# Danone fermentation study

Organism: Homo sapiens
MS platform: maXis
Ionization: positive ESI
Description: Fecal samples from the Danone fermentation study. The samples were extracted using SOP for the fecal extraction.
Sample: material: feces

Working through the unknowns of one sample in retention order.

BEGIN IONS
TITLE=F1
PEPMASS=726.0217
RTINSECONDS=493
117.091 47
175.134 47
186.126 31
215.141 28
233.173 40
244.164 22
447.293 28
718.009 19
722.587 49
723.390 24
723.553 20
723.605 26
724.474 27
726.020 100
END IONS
Unassigned.

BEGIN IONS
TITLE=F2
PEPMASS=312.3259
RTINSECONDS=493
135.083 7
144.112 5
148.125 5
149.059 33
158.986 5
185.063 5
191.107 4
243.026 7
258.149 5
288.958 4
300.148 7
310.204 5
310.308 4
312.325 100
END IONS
Ion formula probably C20H42NO+. A better scan would help confirm this.

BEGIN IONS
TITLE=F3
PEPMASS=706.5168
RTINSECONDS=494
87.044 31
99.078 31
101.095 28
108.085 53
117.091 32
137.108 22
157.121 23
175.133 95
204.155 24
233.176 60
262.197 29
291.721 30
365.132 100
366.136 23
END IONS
By mass alone: 137.108 C8H13N2+, 87.044 C4H7O2+.

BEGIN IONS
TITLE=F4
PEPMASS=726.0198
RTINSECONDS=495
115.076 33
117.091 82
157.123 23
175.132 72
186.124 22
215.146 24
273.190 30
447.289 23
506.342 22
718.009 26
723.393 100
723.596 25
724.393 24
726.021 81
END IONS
By mass alone: 157.123 C9H17O2+, 115.076 C6H11O2+.

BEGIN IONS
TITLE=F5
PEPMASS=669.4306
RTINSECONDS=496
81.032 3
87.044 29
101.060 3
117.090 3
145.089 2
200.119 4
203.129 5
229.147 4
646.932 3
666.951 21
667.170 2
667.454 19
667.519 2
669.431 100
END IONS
By mass alone: 101.060 C5H9O2+, 87.044 C4H7O2+.

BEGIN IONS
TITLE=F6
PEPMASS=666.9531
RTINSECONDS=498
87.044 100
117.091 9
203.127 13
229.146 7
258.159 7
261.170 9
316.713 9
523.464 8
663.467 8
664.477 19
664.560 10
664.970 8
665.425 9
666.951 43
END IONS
By mass alone: 87.044 C4H7O2+.

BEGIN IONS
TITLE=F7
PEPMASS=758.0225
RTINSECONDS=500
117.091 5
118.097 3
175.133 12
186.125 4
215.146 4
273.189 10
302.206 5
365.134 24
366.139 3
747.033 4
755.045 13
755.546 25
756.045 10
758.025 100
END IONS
By mass alone: 118.097 C4H12N3O+, 117.091 C6H13O2+.

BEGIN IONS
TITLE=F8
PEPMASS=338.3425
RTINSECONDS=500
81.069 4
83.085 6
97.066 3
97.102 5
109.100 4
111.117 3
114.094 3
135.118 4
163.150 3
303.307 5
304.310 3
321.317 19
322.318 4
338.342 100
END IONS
Probably FA 22:1 amide, C22H43NO, as [M+H]+. A better scan would help confirm this.
Annotated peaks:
- 83.085: C6H11+
- 97.102: C7H13+
- 111.117: C8H15+
- 135.118: C10H15+
- 321.317: C22H41O+ loss of NH3
- 338.342: C22H44NO+ precursor

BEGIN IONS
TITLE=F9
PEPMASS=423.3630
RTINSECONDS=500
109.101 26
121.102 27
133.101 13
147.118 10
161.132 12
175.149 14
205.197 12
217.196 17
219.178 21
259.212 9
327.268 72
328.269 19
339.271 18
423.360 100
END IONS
Ion formula probably C30H47O+.
Annotated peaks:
- 109.101: C8H13+
- 121.102: C9H13+
- 133.101: C10H13+
- 161.132: C12H17+
- 175.149: C13H19+
- 217.196: C16H25+
- 327.268: C23H35O+ loss of C7H12
- 423.360: C30H47O+ precursor

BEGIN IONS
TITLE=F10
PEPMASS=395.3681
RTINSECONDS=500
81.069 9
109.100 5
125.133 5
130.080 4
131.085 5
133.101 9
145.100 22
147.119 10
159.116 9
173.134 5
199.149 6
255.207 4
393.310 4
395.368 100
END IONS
Ion formula C29H47+; adduct and structure open. A better scan would help confirm this.

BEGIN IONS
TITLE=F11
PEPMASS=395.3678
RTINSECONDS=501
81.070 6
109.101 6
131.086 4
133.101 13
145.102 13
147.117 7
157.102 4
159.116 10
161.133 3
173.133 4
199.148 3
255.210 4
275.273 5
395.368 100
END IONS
Ion formula probably C29H47+.
Chance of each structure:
- Ikshusterol, CCC(CCC(C)C1CCC2C3C(O)C=C4CC(O)CCC4(C)C3CCC12C)C(C)C as [M+H-2H2O]+: 0.19
- Stigmast-4-ene-3,6-diol, CCC(CCC(C)C1CCC2C3CC(O)C4=CC(O)CCC4(C)C3CCC12C)C(C)C as [M+H-2H2O]+: 0.04
- CCC(CCC(C)C1CCC2C3C=CC4=CC=CCC4(C)C3CCC12C)C(C)C as [M+H]+: 0.04
- not listed: 0.73
Annotated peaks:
- 81.070: C6H9+
- 109.101: C8H13+
- 131.086: C10H11+
- 133.101: C10H13+
- 145.102: C11H13+
- 147.117: C11H15+
- 157.102: C12H13+
- 159.116: C12H15+
- 161.133: C12H17+
- 173.133: C13H17+
- 199.148: C15H19+ loss of C14H28
- 255.210: C19H27+ loss of C10H20
- 275.273: C20H35+ loss of C9H12
- 395.368: C29H47+ precursor

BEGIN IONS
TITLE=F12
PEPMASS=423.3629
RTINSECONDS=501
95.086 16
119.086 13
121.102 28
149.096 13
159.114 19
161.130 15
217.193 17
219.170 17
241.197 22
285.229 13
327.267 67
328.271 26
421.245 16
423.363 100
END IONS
Ion formula probably C30H47O+.

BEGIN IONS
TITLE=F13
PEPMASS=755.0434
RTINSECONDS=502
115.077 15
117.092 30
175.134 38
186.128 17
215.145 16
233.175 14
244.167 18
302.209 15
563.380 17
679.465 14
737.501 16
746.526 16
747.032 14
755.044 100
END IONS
By mass alone: 117.092 C6H13O2+.

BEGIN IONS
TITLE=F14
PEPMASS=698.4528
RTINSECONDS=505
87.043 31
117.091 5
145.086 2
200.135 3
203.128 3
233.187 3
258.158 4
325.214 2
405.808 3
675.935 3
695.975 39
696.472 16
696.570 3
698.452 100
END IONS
By mass alone: 145.086 C7H13O3+, 87.043 C4H7O2+.

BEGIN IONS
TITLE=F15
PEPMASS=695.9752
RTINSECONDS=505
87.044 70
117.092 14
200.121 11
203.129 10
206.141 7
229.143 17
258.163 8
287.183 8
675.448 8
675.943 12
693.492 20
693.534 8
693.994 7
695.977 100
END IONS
By mass alone: 117.092 C6H13O2+, 87.044 C4H7O2+.

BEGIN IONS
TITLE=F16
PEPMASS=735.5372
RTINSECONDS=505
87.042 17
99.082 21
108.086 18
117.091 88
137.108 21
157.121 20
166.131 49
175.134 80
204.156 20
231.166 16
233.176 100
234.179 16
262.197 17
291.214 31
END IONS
By mass alone: 137.108 C8H13N2+, 117.091 C6H13O2+.

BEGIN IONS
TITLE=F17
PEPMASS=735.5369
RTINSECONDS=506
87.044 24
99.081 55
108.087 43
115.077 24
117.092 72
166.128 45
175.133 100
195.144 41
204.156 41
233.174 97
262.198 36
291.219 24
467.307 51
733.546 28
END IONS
By mass alone: 117.092 C6H13O2+, 99.081 C6H11O+, 87.044 C4H7O2+.

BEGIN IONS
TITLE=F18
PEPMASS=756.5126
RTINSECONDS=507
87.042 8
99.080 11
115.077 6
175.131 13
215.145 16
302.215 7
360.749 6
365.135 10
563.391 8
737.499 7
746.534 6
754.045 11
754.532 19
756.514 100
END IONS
Ion formula probably C41H75NO9P+. A better scan would help confirm this.

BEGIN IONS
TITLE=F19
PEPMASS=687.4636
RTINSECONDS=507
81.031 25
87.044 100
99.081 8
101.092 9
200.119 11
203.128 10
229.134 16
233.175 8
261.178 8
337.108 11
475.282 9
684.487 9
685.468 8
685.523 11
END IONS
By mass alone: 99.081 C6H11O+, 87.044 C4H7O2+.

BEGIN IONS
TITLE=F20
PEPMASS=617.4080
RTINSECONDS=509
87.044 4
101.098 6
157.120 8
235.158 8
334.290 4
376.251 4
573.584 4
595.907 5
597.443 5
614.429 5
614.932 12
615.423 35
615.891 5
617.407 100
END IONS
Ion formula probably C36H57O8+. A better scan would help confirm this.

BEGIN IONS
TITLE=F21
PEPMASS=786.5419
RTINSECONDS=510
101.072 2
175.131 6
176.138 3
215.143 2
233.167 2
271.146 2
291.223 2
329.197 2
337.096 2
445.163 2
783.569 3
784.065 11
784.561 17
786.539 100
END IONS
Ion formula probably C46H77NO7P+. A better scan would help confirm this.

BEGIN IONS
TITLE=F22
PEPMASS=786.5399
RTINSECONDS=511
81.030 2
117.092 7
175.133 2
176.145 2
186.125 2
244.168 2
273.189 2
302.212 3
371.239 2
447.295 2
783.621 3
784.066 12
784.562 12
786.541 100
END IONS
Ion formula probably C46H77NO7P+. A better scan would help confirm this.

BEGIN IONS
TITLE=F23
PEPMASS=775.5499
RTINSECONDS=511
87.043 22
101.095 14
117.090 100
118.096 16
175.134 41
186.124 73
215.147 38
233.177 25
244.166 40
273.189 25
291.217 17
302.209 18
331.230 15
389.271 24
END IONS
Not annotated.

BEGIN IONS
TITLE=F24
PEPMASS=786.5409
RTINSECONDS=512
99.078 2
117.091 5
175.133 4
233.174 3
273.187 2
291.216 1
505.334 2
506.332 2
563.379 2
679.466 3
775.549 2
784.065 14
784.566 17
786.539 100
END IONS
Ion formula probably C46H77NO7P+. A better scan would help confirm this.

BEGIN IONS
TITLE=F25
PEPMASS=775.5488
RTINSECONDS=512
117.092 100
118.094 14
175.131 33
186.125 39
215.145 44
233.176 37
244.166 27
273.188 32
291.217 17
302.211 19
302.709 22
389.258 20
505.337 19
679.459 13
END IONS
By mass alone: 117.092 C6H13O2+.

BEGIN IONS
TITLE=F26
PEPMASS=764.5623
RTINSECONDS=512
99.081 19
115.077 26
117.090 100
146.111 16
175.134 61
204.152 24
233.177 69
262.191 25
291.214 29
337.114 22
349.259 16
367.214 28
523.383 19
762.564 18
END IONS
Ion formula probably C44H79NO7P+. A better scan would help confirm this.

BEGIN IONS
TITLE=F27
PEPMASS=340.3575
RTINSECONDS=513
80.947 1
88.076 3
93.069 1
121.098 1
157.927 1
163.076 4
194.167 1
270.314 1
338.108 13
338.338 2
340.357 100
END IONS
Ion formula probably C22H46NO+.

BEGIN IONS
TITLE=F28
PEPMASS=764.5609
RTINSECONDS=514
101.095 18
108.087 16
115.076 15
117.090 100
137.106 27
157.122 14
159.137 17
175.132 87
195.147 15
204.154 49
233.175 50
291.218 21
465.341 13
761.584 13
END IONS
Tentatively the lipid PC 36:4 (C44H80NO8P, [M+H-H2O]+). A better scan would help confirm this.
Annotated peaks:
- 101.095: C6H13O+
- 115.076: C6H11O2+
- 117.090: C6H13O2+
- 157.122: C9H17O2+
- 159.137: C9H19O2+
- 175.132: C9H19O3+
- 233.175: C12H25O4+

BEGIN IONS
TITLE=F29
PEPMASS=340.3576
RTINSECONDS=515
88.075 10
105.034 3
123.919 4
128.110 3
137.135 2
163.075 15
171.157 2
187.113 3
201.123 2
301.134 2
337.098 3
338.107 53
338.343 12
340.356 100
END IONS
Ion formula probably C22H46NO+.
